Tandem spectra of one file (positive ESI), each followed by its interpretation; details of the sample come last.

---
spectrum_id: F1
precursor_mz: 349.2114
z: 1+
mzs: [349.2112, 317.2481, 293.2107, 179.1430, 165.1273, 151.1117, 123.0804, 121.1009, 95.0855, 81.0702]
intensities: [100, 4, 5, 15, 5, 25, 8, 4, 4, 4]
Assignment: Low-mass fragments fit 165.1273 C11H17O+, 151.1117 C10H15O+, 123.0804 C8H11O+, 121.1009 C9H13+, 95.0855 C7H11+, 81.0702 C6H9+. Candidate ion formulas, none certain: C19H29N2O4+ (score 0.19, explains 84%). Retention time: 7.8 min.

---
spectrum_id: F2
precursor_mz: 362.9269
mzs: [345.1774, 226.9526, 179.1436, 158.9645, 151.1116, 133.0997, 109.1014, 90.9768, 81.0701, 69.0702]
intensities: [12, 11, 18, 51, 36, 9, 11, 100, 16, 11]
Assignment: Reads as inorganic or metal-containing ion. Confidence 0.80. Retention time: 8.1 min.

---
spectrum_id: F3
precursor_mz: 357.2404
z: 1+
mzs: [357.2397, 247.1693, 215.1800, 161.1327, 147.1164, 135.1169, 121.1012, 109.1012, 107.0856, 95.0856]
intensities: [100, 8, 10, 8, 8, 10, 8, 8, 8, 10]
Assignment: Ion C21H34NaO3+, likely [M+Na]+ of C21H34O3; structure open. Another ion of the same compound would help confirm this. Confidence 0.73. Retention time: 7.8 min.
Fragment ions: 357.2397 C21H34NaO3+ precursor; 247.1693 C16H23O2+; 215.1800 C16H23+; 161.1327 C12H17+; 147.1164 C11H15+; 135.1169 C10H15+; 121.1012 C9H13+; 109.1012 C8H13+; 107.0856 C8H11+; 95.0856 C7H11+

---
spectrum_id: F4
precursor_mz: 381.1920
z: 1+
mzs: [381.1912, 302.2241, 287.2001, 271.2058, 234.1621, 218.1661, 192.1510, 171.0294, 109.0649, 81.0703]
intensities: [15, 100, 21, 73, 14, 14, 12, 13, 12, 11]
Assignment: Low-mass fragments fit 109.0649 C7H9O+, 81.0703 C6H9+. Retention time: 8.2 min.

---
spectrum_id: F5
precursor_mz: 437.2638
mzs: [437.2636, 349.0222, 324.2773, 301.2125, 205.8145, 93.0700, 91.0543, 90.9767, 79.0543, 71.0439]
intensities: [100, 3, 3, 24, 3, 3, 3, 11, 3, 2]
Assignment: Low-mass fragments fit 93.0700 C7H9+, 91.0543 C7H7+, 79.0543 C6H7+. Retention time: 8.3 min.

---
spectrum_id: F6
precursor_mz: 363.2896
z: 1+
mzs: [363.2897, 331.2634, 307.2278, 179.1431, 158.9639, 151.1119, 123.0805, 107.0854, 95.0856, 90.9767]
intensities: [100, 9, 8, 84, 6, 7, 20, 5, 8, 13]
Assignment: Tentatively methyl 11-(3,4-dimethyl-5-pentylfuran-2-yl)undec-10-enoate, CCCCCc1oc(C=CCCCCCCCCC(=O)OC)c(C)c1C or a related isomer (C23H38O3, [M+H]+). Likely class: Fatty Acyls. Confidence 0.56. Retention time: 8.0 min.
Fragment ions: 363.2897 C23H39O3+ precursor; 331.2634 C22H35O2+; 307.2278 C19H31O3+; 179.1431 C12H19O+; 151.1119 C10H15O+; 123.0805 C8H11O+; 107.0854 C8H11+; 95.0856 C7H11+
Possible structures for C23H38O3 [M+H]+ (probability): methyl 11-(3,4-dimethyl-5-pentylfuran-2-yl)undec-10-enoate, CCCCCc1oc(C=CCCCCCCCCC(=O)OC)c(C)c1C (0.56); none of these (0.44)

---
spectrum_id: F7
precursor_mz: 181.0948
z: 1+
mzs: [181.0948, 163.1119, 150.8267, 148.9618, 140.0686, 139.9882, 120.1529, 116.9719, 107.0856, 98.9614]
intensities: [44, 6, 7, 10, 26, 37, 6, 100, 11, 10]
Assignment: Ion formula probably C7H14N2NaO2+. Much of the strong signal is not assigned to this ion. Retention time: 8.1 min.

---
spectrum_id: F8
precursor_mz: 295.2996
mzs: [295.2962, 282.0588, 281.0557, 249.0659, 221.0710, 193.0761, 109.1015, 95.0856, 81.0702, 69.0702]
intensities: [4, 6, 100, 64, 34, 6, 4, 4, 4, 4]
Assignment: Ion formula probably C20H39O+. This spectrum alone may not be enough to confirm it. Much of the strong signal is not assigned to this ion. Retention time: 7.9 min.

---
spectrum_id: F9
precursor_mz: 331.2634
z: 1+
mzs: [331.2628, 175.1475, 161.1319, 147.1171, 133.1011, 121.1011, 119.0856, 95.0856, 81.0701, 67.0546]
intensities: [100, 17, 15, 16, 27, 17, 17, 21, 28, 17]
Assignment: A weak lead: FA 22:4;O, C22H36O3, [M+H-H2O]+. Confidence 0.83. Retention time: 8.0 min.
Fragment ions: 331.2628 C22H35O2+ precursor; 175.1475 C13H19+; 161.1319 C12H17+; 147.1171 C11H15+; 133.1011 C10H13+; 121.1011 C9H13+; 119.0856 C9H11+; 95.0856 C7H11+; 81.0701 C6H9+; 67.0546 C5H7+

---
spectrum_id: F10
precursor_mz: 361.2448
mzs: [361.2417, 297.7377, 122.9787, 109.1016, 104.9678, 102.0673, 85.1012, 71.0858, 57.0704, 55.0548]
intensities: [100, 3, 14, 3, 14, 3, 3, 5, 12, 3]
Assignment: Low-mass fragments fit 109.1016 C8H13+, 85.1012 C6H13+, 71.0858 C5H11+, 57.0704 C4H9+. Retention time: 8.0 min.

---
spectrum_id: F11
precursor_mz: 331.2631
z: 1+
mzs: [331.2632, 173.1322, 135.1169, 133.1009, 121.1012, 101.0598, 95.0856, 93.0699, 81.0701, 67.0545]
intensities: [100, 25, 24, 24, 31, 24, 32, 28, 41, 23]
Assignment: A weak lead: FA 22:4;O, C22H36O3, [M+H-H2O]+. Confidence 0.79. Retention time: 7.6 min.
Fragment ions: 331.2632 C22H35O2+ precursor; 173.1322 C13H17+; 135.1169 C10H15+; 133.1009 C10H13+; 121.1012 C9H13+; 101.0598 C5H9O2+; 95.0856 C7H11+; 93.0699 C7H9+; 81.0701 C6H9+; 67.0545 C5H7+

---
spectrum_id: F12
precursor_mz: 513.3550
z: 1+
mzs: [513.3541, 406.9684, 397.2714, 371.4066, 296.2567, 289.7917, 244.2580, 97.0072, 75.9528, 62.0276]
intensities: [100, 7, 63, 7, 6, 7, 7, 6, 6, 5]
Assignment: Ion formula probably C30H50NaO5+. Confidence 0.69. Retention time: 8.0 min.
Fragment ions: 513.3541 C30H50NaO5+ precursor; 397.2714 C24H38NaO3+

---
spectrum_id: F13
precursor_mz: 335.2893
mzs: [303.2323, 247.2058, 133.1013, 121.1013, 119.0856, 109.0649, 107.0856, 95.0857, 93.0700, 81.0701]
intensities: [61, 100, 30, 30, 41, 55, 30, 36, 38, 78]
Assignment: Low-mass fragments fit 133.1013 C10H13+, 121.1013 C9H13+, 119.0856 C9H11+, 109.0649 C7H9O+, 107.0856 C8H11+, 95.0857 C7H11+, 93.0700 C7H9+, 81.0701 C6H9+. Retention time: 7.9 min.

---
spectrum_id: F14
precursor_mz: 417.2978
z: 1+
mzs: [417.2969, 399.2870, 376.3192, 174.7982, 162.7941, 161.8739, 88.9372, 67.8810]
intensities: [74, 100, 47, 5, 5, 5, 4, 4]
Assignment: Ion formula probably C24H42NaO4+. A better scan would help confirm this. Confidence 0.71. Retention time: 8.3 min.
Fragment ions: 417.2969 C24H42NaO4+ precursor; 399.2870 C24H40NaO3+

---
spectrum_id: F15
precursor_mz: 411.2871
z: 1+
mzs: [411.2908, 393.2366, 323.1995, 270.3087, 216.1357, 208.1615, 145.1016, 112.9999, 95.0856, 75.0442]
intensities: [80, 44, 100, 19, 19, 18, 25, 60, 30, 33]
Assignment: Ion formula C25H40NaO3+; adduct and structure open. Another ion of the same compound would help confirm this. Retention time: 7.6 min.

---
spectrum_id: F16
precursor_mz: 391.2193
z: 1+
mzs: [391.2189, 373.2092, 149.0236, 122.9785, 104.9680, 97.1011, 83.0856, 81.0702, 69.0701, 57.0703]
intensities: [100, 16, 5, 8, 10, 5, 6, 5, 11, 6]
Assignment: Losses from the precursor: H2O to 373.2092. Low-mass fragments fit 97.1011 C7H13+, 83.0856 C6H11+, 81.0702 C6H9+, 69.0701 C5H9+, 57.0703 C4H9+. Retention time: 8.2 min.

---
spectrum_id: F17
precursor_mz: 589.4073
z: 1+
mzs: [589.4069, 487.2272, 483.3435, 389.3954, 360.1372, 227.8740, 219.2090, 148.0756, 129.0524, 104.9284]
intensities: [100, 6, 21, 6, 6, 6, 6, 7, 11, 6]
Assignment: Ion formula probably C33H58NaO7+. A better scan would help confirm this. Retention time: 7.6 min.

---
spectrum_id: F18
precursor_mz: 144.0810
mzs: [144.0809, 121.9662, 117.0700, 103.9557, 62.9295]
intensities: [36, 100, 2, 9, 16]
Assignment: Reads as inorganic or metal-containing ion. Confidence 0.80. Retention time: 8.1 min.

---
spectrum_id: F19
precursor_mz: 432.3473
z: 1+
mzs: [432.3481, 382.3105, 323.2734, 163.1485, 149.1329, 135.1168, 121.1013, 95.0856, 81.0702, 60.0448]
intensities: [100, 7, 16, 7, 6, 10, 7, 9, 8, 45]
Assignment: Ion C27H46NO3+, likely [M+H]+ of C27H45NO3; structure open. Likely class: Steroids and steroid derivatives. Confidence 0.88. Retention time: 7.7 min.
Fragment ions: 432.3481 C27H46NO3+ precursor; 382.3105 C26H40NO+; 323.2734 C24H35+; 163.1485 C12H19+; 149.1329 C11H17+; 135.1168 C10H15+; 121.1013 C9H13+; 95.0856 C7H11+; 81.0702 C6H9+; 60.0448 C2H6NO+
Possible structures for C27H45NO3 [M+H]+ (probability): COC(=O)CCC(C)C1CCC2C3CCC4CC(NC(C)=O)CCC4(C)C3CCC12C (in silico) (0.22); COC(=O)CCC(C)C1CCC2C3C(NC(C)=O)CC4CCCCC4(C)C3CCC12C (0.07); none of these (0.71)

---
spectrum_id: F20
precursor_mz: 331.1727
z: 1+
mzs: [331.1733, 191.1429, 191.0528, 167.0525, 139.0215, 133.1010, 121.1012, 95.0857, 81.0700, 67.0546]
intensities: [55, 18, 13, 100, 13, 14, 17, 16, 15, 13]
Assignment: Ion formula probably C20H27O2S+. Confidence 0.69. Retention time: 7.5 min.
Fragment ions: 331.1733 C20H27O2S+ precursor; 191.1429 C13H19O+; 191.0528 C11H11OS+; 167.0525 C9H11OS+; 139.0215 C7H7OS+; 133.1010 C10H13+; 121.1012 C9H13+; 95.0857 C7H11+; 81.0700 C6H9+; 67.0546 C5H7+

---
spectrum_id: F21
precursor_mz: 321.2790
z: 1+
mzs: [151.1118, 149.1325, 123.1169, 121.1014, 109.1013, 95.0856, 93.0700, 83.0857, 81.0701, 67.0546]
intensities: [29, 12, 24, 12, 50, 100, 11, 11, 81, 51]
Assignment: A weak lead: FA 20:2;O methyl ester, C21H38O3, [M+H-H2O]+. Confidence 0.84. Retention time: 8.0 min.
Fragment ions: 151.1118 C10H15O+; 149.1325 C11H17+; 123.1169 C9H15+; 121.1014 C9H13+; 109.1013 C8H13+; 95.0856 C7H11+; 93.0700 C7H9+; 83.0857 C6H11+; 81.0701 C6H9+; 67.0546 C5H7+

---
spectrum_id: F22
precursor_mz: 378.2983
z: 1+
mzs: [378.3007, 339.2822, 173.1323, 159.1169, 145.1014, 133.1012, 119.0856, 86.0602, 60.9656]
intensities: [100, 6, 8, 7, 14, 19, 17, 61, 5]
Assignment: Ion formula probably C23H40NO3+. Confidence 0.79. Retention time: 7.5 min.
Fragment ions: 378.3007 C23H40NO3+ precursor; 173.1323 C13H17+; 159.1169 C12H15+; 145.1014 C11H13+; 133.1012 C10H13+; 119.0856 C9H11+; 86.0602 C4H8NO+

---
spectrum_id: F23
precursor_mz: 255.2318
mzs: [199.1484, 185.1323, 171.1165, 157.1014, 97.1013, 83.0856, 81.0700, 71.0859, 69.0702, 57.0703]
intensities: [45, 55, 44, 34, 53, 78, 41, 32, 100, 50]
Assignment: Ion C16H31O2+, likely [M+H]+ of C16H30O2; structure open. Confidence 0.82. Retention time: 7.7 min.
Fragment ions: 97.1013 C7H13+; 83.0856 C6H11+; 81.0700 C6H9+; 71.0859 C5H11+; 69.0702 C5H9+; 57.0703 C4H9+

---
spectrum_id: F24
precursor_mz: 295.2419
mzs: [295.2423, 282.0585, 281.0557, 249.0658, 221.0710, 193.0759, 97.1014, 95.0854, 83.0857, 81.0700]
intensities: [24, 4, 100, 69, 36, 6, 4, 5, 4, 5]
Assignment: Ion formula probably C22H31+. Another ion of the same compound would help confirm this. Much of the strong signal is not assigned to this ion. Retention time: 7.8 min.

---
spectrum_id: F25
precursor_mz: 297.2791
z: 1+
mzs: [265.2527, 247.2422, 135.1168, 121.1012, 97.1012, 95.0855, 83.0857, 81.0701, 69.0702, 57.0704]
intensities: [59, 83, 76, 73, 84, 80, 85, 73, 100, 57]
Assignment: A weak lead: FA 18:1 methyl ester, C19H36O2, [M+H]+. Confidence 0.65. Retention time: 8.0 min.
Fragment ions: 265.2527 C18H33O+; 247.2422 C18H31+; 135.1168 C10H15+; 121.1012 C9H13+; 97.1012 C7H13+; 95.0855 C7H11+; 83.0857 C6H11+; 81.0701 C6H9+; 69.0702 C5H9+; 57.0704 C4H9+

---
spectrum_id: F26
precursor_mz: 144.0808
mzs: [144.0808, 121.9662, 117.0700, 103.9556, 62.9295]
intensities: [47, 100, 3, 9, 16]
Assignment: Reads as inorganic or metal-containing ion. Confidence 0.80. Retention time: 7.7 min.

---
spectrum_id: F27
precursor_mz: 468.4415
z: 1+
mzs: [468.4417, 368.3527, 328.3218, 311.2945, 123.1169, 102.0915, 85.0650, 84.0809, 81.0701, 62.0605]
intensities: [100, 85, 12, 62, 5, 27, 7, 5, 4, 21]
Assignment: [M+H]+ of C29H57NO3; probably CCCCCCCCCCCCCCCCCC(=O)OCCN1C(C)(C)CC(O)CC1(C)C or a near isomer. Likely class: Fatty Acyls. Confidence 0.72. Retention time: 8.0 min.
Fragment ions: 468.4417 C29H58NO3+ precursor; 368.3527 C23H46NO2+; 328.3218 C20H42NO2+; 311.2945 C20H39O2+; 123.1169 C9H15+; 102.0915 C5H12NO+; 85.0650 C5H9O+; 84.0809 C5H10N+; 81.0701 C6H9+; 62.0605 C2H8NO+
Possible structures for C29H57NO3 [M+H]+ (probability): CCCCCCCCCCCCCCCCCC(=O)OCCN1C(C)(C)CC(O)CC1(C)C (0.72); none of these (0.28)

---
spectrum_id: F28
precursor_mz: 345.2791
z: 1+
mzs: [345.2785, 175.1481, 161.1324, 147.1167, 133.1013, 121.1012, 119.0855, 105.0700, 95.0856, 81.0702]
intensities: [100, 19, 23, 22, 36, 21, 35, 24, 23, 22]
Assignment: Likely the lipid FA 22:4;O methyl ester (C23H38O3, [M+H-H2O]+). Confidence 0.77. Retention time: 7.7 min.
Fragment ions: 345.2785 C23H37O2+ precursor; 175.1481 C13H19+; 161.1324 C12H17+; 147.1167 C11H15+; 133.1013 C10H13+; 121.1012 C9H13+; 119.0855 C9H11+; 105.0700 C8H9+; 95.0856 C7H11+; 81.0702 C6H9+

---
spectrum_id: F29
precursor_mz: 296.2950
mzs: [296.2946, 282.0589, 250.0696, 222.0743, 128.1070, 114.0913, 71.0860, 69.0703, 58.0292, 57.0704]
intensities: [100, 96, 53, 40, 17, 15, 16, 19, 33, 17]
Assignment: Ion formula C19H38NO+; adduct and structure open. A better scan would help confirm this. Retention time: 8.1 min.

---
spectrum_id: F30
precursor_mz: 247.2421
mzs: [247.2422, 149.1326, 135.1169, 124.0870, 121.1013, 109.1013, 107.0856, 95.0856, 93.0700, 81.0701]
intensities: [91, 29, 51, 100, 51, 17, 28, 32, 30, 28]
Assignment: Ion formula C18H31+; adduct and structure open. Confidence 1.00. Retention time: 8.0 min.
Fragment ions: 247.2422 C18H31+ precursor; 149.1326 C11H17+; 135.1169 C10H15+; 121.1013 C9H13+; 109.1013 C8H13+; 107.0856 C8H11+; 95.0856 C7H11+; 93.0700 C7H9+; 81.0701 C6H9+

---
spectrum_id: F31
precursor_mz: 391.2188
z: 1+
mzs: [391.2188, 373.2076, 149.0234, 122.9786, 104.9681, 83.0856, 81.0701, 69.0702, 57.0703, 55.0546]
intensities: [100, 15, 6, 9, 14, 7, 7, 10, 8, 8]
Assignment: Losses from the precursor: H2O to 373.2076. Low-mass fragments fit 83.0856 C6H11+, 81.0701 C6H9+, 69.0702 C5H9+, 57.0703 C4H9+, 55.0546 C4H7+. Retention time: 7.8 min.

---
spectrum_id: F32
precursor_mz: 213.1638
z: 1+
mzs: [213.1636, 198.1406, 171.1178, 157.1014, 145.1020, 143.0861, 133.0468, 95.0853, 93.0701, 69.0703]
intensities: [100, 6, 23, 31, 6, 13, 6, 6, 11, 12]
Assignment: Losses from the precursor: C3H6 to 171.1178, C4H8 to 157.1014, C5H8 to 145.1020. Low-mass fragments fit 157.1014 C12H13+, 143.0861 C11H11+, 95.0853 C7H11+, 93.0701 C7H9+, 69.0703 C5H9+. Retention time: 7.8 min.

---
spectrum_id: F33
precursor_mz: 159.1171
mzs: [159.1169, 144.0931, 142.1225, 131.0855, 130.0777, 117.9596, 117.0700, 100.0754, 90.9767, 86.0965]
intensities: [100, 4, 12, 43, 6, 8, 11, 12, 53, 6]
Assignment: Losses from the precursor: C2H4 to 131.0855, C3H6 to 117.0700. Low-mass fragments fit 131.0855 C10H11+, 117.0700 C9H9+. Retention time: 7.7 min.

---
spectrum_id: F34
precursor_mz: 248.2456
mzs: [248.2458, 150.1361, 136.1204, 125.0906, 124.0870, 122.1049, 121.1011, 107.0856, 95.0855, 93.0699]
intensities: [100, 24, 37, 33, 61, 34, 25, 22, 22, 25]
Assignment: Unknown. Retention time: 8.0 min.

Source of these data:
Source given for the study: environmental samples
Mass spectrometer: Q Exactive
Sample: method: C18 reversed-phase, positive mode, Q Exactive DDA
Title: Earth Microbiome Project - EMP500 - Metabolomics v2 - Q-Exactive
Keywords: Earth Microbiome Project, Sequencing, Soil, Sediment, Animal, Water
